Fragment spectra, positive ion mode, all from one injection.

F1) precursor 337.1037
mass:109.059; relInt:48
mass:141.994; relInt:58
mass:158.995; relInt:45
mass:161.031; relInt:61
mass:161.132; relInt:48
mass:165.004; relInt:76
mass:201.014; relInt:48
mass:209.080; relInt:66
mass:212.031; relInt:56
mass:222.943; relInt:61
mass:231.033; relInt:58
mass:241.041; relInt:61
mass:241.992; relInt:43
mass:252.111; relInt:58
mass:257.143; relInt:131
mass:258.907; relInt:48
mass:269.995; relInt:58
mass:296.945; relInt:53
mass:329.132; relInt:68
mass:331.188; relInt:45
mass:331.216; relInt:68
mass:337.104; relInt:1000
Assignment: Ion formula probably C18H18NaO5+. This ion alone may not settle the call. Elutes at 0.7 min.

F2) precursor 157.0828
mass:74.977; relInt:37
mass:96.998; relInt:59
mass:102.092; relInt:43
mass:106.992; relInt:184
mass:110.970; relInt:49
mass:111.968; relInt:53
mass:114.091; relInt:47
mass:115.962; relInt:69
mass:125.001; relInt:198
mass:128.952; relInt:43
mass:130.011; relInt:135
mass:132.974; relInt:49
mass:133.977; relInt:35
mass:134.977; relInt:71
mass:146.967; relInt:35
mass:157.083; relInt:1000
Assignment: Ion formula probably C6H14NaO3+. This spectrum alone may not be enough to confirm it. Elutes at 0.8 min.

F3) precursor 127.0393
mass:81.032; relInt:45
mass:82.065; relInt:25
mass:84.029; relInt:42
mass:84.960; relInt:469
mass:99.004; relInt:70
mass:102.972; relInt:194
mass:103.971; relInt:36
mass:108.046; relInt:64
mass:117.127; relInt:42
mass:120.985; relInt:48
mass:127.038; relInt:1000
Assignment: Unknown. Elutes at 1.2 min.

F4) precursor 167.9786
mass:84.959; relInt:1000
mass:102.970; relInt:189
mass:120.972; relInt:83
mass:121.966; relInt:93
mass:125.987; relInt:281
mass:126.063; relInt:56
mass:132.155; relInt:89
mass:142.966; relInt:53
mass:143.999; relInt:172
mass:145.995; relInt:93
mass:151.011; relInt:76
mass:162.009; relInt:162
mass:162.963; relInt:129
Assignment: Reads as inorganic or metal-containing ion. This scan alone may not settle the call. Estimated probability 0.54. Elutes at 1.3 min.

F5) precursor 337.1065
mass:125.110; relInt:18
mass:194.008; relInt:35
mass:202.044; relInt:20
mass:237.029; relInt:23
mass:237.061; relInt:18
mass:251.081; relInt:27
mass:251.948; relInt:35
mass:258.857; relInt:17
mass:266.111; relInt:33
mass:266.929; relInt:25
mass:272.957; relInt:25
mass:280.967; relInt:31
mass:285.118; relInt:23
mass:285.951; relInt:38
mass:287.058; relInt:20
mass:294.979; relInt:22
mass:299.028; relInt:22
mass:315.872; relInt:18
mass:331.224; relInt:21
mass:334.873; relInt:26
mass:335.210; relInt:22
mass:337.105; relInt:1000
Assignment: Ion formula probably C18H18NaO5+. This ion alone may not settle the call. Elutes at 1.5 min.

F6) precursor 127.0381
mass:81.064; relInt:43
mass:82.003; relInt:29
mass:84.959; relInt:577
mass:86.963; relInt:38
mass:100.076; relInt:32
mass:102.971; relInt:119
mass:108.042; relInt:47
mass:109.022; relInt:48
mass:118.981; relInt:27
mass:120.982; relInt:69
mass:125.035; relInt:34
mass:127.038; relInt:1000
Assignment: Reads as inorganic or metal-containing ion. Estimated probability 0.80. Elutes at 1.5 min.

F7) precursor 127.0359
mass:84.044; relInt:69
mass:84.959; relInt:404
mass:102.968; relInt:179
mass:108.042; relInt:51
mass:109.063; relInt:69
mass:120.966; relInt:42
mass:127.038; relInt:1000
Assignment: Reads as inorganic or metal-containing ion. Estimated probability 0.80. Elutes at 1.6 min.

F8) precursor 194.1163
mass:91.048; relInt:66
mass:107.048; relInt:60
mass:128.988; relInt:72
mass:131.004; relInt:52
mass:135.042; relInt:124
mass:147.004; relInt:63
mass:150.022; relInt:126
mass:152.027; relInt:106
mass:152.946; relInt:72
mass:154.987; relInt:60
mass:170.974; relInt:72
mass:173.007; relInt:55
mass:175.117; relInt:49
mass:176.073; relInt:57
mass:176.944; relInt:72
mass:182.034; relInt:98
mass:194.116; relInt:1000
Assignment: Ion formula C11H16NO2+; adduct and structure open. This scan alone may not settle the call. Elutes at 1.7 min.

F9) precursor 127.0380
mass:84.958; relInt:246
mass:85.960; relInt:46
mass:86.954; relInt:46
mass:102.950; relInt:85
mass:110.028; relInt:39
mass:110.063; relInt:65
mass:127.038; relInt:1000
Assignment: Ion formula probably C6H7O3+. This scan alone may not settle the call. Elutes at 1.9 min.

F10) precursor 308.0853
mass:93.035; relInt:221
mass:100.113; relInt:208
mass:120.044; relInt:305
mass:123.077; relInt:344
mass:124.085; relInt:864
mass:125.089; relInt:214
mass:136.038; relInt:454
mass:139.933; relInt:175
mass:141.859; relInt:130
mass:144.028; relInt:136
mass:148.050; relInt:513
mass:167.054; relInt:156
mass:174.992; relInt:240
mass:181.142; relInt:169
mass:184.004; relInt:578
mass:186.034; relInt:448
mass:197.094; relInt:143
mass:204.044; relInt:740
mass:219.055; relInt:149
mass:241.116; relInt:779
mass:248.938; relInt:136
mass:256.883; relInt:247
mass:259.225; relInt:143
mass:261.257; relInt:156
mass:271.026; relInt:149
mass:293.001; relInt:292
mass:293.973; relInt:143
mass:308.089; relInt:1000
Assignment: Small ions: 100.113 C6H14N+, 93.035 C6H5O+. Elutes at 2.2 min.

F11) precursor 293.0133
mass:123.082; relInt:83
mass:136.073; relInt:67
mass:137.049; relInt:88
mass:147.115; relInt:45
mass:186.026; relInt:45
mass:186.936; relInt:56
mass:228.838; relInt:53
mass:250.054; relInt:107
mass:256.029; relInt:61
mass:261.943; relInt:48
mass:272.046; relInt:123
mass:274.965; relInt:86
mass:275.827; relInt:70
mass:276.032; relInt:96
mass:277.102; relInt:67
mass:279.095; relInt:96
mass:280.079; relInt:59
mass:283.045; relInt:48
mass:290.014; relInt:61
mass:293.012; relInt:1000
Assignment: Ion formula probably C9H10N4NaO2S2+. This scan alone may not settle the call. Elutes at 2.2 min.

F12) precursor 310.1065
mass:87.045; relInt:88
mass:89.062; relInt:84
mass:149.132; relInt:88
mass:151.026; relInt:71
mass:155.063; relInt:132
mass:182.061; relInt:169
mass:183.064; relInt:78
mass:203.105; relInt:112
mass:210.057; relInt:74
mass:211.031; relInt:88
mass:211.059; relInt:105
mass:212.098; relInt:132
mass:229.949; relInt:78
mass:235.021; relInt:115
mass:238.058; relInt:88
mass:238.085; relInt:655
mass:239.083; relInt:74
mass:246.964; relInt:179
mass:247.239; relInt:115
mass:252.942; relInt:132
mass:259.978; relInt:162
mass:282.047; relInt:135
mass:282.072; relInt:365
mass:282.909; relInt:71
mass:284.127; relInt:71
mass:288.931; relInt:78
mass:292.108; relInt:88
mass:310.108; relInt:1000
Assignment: Ion formula probably C18H16NO4+. This scan alone may not settle the call. Elutes at 2.4 min.

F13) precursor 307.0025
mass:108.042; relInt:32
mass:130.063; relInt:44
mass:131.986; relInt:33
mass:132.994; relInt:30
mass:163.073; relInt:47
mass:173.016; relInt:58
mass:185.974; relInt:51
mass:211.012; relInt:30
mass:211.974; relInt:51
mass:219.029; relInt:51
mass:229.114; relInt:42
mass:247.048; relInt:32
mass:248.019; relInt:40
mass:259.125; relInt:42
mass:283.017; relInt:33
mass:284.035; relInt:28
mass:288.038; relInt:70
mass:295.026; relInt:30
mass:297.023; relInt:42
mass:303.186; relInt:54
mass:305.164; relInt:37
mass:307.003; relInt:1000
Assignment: Ion formula C10H9ClN4NaO2S+; adduct and structure open. Class: Benzene and substituted derivatives. This ion alone may not settle the call. Estimated probability 0.96. Elutes at 2.5 min.
Peak assignments: 307.003 precursor; 248.019 C9H8ClN3NaO2+; 130.063 C7H9NNa+; 108.042 C4H7NNaO+

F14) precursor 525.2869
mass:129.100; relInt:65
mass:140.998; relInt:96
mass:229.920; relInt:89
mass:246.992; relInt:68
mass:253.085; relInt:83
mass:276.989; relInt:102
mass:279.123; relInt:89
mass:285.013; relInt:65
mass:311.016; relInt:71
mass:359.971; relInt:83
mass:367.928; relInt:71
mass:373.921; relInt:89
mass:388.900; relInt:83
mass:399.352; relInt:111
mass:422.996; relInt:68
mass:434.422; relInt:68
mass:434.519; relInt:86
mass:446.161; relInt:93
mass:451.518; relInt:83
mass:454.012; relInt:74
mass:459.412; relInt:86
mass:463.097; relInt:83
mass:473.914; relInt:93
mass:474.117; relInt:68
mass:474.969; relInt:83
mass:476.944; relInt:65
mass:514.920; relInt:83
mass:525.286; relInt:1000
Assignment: Ion formula C22H46NaO12+; adduct and structure open. This ion alone may not settle the call. Elutes at 2.6 min.

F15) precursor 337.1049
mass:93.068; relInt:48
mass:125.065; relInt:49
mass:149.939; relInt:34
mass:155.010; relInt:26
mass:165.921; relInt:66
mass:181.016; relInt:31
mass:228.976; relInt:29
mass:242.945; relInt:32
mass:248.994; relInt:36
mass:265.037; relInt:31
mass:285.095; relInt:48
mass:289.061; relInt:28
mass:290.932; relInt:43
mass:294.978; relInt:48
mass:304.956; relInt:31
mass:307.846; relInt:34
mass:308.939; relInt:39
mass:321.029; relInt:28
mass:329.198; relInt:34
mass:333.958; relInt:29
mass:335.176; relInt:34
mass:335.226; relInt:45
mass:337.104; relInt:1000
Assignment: Ion formula C18H18NaO5+; adduct and structure open. This ion alone may not settle the call. Elutes at 2.9 min.

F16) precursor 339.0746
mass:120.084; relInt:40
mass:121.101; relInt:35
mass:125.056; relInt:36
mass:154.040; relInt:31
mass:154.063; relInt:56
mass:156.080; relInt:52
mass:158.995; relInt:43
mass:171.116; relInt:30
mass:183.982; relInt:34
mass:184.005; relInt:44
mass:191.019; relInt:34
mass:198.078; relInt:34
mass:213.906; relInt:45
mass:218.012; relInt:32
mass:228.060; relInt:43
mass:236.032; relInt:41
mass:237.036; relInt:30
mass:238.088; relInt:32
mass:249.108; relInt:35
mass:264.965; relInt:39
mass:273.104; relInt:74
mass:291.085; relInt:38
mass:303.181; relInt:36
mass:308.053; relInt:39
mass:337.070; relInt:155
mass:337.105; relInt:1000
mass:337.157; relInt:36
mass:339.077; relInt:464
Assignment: Ion formula probably C13H15N4O5S+. This scan alone may not settle the call. Some main peaks are unassigned, so the spectrum may be mixed. Elutes at 3.2 min.

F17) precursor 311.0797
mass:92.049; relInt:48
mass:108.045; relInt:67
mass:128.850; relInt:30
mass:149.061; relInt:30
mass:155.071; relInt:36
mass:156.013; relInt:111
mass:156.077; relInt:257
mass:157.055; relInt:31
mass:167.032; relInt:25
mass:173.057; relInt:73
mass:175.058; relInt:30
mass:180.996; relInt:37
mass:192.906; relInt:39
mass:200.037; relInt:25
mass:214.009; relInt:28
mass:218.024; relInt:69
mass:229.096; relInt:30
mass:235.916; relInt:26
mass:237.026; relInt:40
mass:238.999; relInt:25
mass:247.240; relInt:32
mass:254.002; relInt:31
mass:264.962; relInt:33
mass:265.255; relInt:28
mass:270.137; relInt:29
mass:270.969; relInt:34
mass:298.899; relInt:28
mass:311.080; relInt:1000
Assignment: [M+H]+ of C12H14N4O4S; best candidate, uncertain: Sulfadimethoxine, COc1cc(NS(=O)(=O)c2ccc(N)cc2)nc(OC)n1. Class: Benzene and substituted derivatives. Estimated probability 0.56. Elutes at 3.2 min.
Peak assignments: 311.080 precursor; 218.024 C6H8N3O4S+; 200.037 C8H10NO3S+; 180.996 C8H5O3S+; 173.057 C6H9N2O4+; 157.055 C5H9N4S+; 156.077 C6H10N3O2+; 155.071 C8H11O3+; 149.061 C9H9O2+; 108.045 C6H6NO+; 92.049 C6H6N+
Chance of each structure for C12H14N4O4S [M+H]+: Sulfadimethoxine, COc1cc(NS(=O)(=O)c2ccc(N)cc2)nc(OC)n1 (0.56); Sulfadoxine, COc1ncnc(NS(=O)(=O)c2ccc(N)cc2)c1OC (0.08); sulphamoprine, COc1cc(OC)nc(NS(=O)(=O)c2ccc(N)cc2)n1 (0.05); something else (0.31)

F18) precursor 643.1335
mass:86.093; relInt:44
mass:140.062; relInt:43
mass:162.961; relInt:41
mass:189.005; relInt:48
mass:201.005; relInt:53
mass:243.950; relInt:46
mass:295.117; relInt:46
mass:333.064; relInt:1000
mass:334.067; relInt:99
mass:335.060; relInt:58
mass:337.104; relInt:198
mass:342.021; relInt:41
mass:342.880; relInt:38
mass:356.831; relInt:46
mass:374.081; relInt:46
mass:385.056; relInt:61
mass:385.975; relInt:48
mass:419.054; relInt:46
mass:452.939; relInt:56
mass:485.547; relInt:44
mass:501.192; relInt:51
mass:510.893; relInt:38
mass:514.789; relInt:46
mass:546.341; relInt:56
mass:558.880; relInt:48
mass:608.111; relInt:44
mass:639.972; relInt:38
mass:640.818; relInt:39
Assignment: Ion formula probably C24H28N8NaO8S2+. This scan alone may not settle the call. Estimated probability 0.75. Elutes at 3.3 min.

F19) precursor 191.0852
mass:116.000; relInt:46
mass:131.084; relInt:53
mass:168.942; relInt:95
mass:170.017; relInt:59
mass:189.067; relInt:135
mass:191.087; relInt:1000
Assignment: Ion formula probably C15H11+. May be an in-source fragment. Elutes at 4.0 min.

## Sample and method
Instrument: impact
Run type: standard
Method: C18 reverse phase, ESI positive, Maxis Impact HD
Data set: Malawi Legume Study
